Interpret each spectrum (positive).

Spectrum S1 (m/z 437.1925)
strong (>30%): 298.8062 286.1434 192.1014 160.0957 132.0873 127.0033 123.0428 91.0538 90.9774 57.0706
Tentative composition C24H30NaO6+. This scan alone may not settle the call. Observed at 1540 s.

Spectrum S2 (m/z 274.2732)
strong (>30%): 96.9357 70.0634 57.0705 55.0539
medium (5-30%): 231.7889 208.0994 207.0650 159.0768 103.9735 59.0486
Composition C16H36NO2+; not identified further. Observed at 1543 s.

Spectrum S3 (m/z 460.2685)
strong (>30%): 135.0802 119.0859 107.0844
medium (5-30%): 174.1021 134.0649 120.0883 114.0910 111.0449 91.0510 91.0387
Composition C26H38NO6+; not identified further. This scan alone may not settle the call. (p = 0.90). Observed at 1539 s.

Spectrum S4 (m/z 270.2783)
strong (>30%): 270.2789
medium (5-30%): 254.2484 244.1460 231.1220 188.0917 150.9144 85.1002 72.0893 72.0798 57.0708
Tentative composition C17H36NO+. Observed at 1539 s.

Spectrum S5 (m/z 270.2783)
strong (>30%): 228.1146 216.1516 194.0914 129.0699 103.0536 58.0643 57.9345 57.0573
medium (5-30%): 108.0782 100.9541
Composition C17H36NO+; not identified further. This scan alone may not settle the call. Some main peaks are unassigned, so the spectrum may be mixed. Observed at 1544 s.

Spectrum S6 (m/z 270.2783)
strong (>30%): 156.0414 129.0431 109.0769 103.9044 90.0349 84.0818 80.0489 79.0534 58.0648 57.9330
Composition C17H36NO+; not identified further. This scan alone may not settle the call. Some main peaks are unassigned, so the spectrum may be mixed. Observed at 1536 s.

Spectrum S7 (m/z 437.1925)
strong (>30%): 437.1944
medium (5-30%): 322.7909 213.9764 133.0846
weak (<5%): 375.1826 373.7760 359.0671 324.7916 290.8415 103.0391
Tentative composition C24H30NaO6+. This scan alone may not settle the call. Observed at 1542 s.

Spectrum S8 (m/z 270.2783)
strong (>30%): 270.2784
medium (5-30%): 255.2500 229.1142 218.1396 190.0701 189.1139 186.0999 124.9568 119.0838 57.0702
Tentative composition C17H36NO+. This scan alone may not settle the call. Some main peaks are unassigned, so the spectrum may be mixed. Observed at 1544 s.

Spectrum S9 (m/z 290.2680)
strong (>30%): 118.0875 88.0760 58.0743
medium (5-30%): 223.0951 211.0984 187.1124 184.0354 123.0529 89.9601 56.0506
Tentative composition C16H36NO3+. Some main peaks are unassigned, so the spectrum may be mixed. Observed at 1541 s.

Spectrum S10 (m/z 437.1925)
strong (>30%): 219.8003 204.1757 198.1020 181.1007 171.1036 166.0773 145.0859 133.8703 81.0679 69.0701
Tentative composition C24H30NaO6+. This scan alone may not settle the call. (p = 0.70). Observed at 1540 s.

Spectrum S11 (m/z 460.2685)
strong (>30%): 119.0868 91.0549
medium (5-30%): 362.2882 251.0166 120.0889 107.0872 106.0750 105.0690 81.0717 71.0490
Composition C26H38NO6+; not identified further. This scan alone may not settle the call. Observed at 1537 s.

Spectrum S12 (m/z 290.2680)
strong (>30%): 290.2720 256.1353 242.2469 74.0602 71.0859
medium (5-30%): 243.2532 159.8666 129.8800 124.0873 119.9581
C16H36NO3+; most likely C16H35NO3 as [M+H]+. No structure assigned. Observed at 1541 s.

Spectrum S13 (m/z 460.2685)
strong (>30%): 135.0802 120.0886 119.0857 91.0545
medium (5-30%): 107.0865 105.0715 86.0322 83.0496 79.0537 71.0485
Composition C26H38NO6+; not identified further. This scan alone may not settle the call. (p = 0.90). Observed at 1539 s.

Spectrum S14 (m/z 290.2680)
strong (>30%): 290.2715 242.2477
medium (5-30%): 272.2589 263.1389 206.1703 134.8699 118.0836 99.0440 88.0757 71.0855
Losses from the precursor: H2O to 272.2589. C16H36NO3+; most likely C16H35NO3 as [M+H]+. No structure assigned. (p = 0.86). Observed at 1536 s.

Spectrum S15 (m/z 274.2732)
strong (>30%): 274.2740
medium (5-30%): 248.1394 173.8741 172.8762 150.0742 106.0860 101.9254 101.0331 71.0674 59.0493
Composition C16H36NO2+; not identified further. Some main peaks are unassigned, so the spectrum may be mixed. Observed at 1541 s.

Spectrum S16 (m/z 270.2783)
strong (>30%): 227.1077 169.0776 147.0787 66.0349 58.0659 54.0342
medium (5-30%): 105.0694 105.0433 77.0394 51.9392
Composition C17H36NO+; not identified further. This scan alone may not settle the call. Observed at 1539 s.

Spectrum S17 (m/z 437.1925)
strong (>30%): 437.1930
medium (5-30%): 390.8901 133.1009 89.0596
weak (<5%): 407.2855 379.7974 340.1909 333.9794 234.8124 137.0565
Tentative composition C24H30NaO6+. This scan alone may not settle the call. Observed at 1544 s.

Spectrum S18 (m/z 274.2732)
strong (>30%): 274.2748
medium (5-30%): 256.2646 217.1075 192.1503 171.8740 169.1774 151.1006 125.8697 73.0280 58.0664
Losses from the precursor: H2O to 256.2646. Tentative composition C16H36NO2+. Observed at 1538 s.

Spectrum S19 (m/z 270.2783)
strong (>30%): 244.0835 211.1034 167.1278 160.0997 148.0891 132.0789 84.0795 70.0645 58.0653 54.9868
Composition C17H36NO+; not identified further. This scan alone may not settle the call. Some main peaks are unassigned, so the spectrum may be mixed. Observed at 1541 s.

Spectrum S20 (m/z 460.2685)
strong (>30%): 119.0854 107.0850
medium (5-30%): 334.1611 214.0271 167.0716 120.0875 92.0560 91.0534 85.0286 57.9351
Tentative composition C26H38NO6+. (p = 0.73). Observed at 1542 s.

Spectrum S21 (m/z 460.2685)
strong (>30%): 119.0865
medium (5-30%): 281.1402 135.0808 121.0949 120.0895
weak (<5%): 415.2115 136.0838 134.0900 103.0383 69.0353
Tentative composition C26H38NO6+. This scan alone may not settle the call. (p = 0.85). Observed at 1537 s.

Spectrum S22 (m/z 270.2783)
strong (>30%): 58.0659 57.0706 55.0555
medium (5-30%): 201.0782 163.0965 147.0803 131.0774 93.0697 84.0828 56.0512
C17H36NO+; most likely C17H35NO as [M+H]+. No structure assigned. Observed at 1537 s.

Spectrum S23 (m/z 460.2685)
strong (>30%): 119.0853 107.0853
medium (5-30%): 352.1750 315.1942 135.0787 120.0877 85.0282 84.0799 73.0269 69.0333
Composition C26H38NO6+; not identified further. This scan alone may not settle the call. (p = 0.90). Observed at 1542 s.

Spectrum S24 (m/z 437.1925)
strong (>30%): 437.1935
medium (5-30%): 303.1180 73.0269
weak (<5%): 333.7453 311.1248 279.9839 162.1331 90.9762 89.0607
Tentative composition C24H30NaO6+. This scan alone may not settle the call. Observed at 1545 s.

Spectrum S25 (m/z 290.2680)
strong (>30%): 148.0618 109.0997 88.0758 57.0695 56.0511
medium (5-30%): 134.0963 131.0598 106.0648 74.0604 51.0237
Tentative composition C16H36NO3+. Observed at 1536 s.

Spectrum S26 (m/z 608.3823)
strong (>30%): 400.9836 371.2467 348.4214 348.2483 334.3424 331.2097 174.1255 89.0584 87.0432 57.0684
Tentative composition C26H58NO14+. This scan alone may not settle the call. Observed at 1545 s.

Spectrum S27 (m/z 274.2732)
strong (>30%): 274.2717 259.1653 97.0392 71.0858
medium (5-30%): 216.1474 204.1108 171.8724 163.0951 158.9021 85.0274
By mass alone: 71.0858 C5H11+. Observed at 1543 s.

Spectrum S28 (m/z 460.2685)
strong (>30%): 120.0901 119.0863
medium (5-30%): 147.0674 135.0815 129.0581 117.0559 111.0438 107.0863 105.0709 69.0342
Composition C26H38NO6+; not identified further. This scan alone may not settle the call. (p = 0.90). Observed at 1537 s.

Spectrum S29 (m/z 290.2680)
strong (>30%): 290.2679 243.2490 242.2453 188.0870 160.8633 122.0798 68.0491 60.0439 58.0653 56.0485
Tentative composition C16H36NO3+. This scan alone may not settle the call. Some main peaks are unassigned, so the spectrum may be mixed. Observed at 1543 s.

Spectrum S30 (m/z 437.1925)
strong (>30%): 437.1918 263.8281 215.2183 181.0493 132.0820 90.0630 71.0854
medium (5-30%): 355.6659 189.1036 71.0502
Tentative composition C24H30NaO6+. This scan alone may not settle the call. Some main peaks are unassigned, so the spectrum may be mixed. Observed at 1542 s.

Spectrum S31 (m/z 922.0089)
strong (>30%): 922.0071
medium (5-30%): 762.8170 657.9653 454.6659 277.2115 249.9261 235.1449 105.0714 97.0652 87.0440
By mass alone: 97.0652 C6H9O+, 87.0440 C4H7O2+. Observed at 1544 s.

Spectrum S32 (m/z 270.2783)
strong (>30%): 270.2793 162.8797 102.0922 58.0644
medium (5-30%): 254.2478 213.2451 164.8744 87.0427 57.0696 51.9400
Tentative composition C17H36NO+. Observed at 1541 s.

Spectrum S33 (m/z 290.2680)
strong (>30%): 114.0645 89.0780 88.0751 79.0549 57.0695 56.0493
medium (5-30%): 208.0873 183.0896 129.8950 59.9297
Tentative composition C16H36NO3+. Some main peaks are unassigned, so the spectrum may be mixed. Observed at 1543 s.

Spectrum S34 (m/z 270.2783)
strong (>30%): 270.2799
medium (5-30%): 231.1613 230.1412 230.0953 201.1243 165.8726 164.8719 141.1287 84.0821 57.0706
Tentative composition C17H36NO+. This scan alone may not settle the call. Observed at 1537 s.

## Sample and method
Organism or sample type: Tolypocladium inflatum
Instrument: 6545 Q-TOF LC/MS
Preparation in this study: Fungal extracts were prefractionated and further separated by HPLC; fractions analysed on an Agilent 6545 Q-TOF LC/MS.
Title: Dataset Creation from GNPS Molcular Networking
